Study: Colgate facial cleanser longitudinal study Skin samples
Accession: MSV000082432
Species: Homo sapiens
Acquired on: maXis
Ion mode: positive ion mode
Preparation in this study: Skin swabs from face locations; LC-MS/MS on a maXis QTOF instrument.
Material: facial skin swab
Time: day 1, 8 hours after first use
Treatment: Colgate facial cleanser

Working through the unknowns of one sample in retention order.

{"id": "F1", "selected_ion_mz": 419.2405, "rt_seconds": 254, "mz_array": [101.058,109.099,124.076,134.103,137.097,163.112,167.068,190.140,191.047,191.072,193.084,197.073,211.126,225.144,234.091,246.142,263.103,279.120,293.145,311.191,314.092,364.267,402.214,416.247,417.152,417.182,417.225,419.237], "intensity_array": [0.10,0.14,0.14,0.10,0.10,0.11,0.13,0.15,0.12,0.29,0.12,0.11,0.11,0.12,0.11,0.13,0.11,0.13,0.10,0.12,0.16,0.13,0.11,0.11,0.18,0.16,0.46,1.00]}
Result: Precursor loses NH3 to 402.214. Low-mass fragments fit 163.112 C11H15O+. No formula scored well. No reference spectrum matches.

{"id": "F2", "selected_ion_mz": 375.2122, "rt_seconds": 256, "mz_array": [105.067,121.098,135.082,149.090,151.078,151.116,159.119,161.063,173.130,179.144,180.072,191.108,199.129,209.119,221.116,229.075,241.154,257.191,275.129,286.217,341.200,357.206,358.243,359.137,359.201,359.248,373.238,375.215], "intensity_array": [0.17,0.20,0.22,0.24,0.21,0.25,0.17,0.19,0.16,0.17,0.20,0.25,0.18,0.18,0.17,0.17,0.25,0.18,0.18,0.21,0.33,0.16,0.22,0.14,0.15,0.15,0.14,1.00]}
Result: Tentative composition C20H32NaO5+. Another ion of the same compound would help confirm this. Some main peaks are unassigned, so the spectrum may be mixed.

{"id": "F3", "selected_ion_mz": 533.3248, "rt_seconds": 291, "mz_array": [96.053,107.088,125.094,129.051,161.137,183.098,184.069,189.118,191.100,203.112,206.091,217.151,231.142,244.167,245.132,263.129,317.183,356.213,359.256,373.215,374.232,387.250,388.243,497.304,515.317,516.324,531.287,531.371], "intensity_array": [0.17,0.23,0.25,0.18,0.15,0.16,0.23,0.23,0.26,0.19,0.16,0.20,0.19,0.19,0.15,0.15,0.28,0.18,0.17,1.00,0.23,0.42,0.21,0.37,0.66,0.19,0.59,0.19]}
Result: Precursor loses H2O to 515.317, 2 H2O to 497.304. No formula scored well. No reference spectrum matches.

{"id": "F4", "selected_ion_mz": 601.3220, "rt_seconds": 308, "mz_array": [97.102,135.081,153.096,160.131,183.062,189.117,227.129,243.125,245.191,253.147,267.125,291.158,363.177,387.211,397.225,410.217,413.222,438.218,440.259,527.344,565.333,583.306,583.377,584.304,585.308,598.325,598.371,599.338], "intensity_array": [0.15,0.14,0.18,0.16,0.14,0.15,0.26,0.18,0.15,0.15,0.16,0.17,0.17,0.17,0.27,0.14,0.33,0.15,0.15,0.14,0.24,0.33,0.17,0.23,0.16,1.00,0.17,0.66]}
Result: Low-mass fragments fit 135.081 C9H11O+, 97.102 C7H13+. No formula scored well. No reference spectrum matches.

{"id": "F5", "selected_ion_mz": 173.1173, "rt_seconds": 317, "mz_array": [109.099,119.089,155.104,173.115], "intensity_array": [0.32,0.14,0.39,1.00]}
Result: Tentative composition C9H17O3+. A better scan would help confirm this.

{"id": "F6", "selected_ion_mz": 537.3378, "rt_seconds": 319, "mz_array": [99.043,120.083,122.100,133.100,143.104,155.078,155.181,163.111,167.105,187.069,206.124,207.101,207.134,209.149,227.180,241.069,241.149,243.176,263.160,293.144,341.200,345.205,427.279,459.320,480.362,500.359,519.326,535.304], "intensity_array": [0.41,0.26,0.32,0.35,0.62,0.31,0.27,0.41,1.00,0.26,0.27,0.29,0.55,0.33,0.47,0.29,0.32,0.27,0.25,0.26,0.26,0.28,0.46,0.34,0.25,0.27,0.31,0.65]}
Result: Precursor loses H2O to 519.326. No formula scored well. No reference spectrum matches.

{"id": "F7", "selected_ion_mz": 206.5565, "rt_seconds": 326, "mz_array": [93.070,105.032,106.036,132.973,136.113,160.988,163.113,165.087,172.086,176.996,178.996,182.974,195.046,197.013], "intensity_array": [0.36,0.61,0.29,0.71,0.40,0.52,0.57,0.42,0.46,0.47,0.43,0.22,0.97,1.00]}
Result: No formula scored well. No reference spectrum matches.

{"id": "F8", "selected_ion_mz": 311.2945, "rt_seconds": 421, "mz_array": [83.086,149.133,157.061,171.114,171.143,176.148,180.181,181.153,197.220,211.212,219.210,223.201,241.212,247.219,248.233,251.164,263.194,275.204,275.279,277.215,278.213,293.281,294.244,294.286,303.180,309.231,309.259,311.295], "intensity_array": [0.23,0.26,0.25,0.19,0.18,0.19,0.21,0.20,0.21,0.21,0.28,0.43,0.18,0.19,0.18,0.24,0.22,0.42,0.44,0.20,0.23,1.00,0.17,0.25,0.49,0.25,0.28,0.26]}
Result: Composition C20H39O2+; not identified further. Some main peaks are unassigned, so the spectrum may be mixed.

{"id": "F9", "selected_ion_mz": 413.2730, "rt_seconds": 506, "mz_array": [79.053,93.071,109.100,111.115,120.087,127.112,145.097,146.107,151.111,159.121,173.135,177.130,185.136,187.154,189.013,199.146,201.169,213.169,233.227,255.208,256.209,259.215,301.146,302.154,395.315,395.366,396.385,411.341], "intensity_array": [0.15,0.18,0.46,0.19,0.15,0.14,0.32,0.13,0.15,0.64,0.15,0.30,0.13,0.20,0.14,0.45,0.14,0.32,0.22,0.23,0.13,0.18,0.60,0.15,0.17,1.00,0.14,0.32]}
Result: Low-mass fragments fit 93.071 C7H9+. No formula scored well. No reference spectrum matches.

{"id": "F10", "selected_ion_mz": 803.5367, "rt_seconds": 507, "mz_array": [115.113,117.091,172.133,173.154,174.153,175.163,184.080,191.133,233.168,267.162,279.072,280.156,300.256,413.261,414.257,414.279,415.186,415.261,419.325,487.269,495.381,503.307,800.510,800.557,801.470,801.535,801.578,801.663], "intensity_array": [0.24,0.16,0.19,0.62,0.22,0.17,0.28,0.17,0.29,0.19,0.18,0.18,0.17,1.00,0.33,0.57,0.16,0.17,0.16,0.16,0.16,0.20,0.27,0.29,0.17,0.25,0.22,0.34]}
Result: Composition C48H76NaO8+; not identified further. A better scan would help confirm this.

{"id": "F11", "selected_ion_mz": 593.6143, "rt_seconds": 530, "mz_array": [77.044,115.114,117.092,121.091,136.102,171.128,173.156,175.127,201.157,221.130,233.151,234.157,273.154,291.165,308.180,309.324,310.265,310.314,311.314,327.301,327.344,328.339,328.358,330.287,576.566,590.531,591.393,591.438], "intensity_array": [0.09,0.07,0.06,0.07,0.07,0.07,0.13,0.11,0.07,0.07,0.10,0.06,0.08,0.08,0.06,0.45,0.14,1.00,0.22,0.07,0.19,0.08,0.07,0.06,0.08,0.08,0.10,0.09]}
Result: Low-mass fragments fit 117.092 C6H13O2+. No formula scored well. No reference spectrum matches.

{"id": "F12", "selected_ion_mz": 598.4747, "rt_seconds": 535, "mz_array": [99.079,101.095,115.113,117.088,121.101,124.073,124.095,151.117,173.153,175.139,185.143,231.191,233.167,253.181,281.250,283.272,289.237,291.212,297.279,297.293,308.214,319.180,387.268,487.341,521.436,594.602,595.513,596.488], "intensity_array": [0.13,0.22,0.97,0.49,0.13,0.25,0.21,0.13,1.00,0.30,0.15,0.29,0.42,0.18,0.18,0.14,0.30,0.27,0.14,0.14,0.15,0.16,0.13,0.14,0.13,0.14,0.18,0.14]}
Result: Low-mass fragments fit 121.101 C9H13+, 115.113 C7H15O+. No formula scored well. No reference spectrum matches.

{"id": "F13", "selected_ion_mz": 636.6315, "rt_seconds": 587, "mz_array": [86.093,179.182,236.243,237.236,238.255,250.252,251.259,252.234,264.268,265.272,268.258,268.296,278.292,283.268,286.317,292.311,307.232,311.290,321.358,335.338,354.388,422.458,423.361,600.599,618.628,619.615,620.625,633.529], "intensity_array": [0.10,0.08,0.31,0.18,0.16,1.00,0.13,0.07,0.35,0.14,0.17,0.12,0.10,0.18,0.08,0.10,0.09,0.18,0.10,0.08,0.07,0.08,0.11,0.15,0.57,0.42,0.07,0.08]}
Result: Probably Cer 41:1;O2, C41H81NO3, as [M+H]+.

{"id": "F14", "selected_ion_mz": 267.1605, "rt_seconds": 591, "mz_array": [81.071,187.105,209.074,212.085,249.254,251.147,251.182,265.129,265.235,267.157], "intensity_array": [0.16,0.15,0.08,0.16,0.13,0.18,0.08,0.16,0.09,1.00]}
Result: Tentative composition C15H23O4+. A better scan would help confirm this.
